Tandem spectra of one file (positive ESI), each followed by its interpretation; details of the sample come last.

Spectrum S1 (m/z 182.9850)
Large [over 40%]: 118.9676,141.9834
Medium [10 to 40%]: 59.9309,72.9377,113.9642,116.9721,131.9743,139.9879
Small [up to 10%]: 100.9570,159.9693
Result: Likely inorganic or metal-containing ion. Confidence 0.80. Retention time: 19.0 min.

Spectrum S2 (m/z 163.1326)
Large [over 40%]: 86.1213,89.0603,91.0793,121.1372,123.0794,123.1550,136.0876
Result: Likely formula C8H18O3 ([M+H]+, ion C8H19O3+). Retention time: 19.9 min.

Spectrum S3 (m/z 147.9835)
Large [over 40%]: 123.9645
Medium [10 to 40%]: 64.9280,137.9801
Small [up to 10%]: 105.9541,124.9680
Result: Likely inorganic or metal-containing ion. Confidence 0.80. Retention time: 19.9 min.

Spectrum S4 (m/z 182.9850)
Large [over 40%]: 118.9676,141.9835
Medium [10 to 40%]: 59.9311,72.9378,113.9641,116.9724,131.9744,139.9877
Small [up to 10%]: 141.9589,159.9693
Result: Likely inorganic or metal-containing ion. Confidence 0.80. Retention time: 19.8 min.

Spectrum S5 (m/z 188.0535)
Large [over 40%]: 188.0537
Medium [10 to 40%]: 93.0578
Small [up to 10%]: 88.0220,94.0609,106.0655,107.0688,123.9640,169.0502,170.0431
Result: Neutral losses: H2O to 170.0431. Retention time: 20.0 min.

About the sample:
Sample metadata: run type: pooled QC
Study: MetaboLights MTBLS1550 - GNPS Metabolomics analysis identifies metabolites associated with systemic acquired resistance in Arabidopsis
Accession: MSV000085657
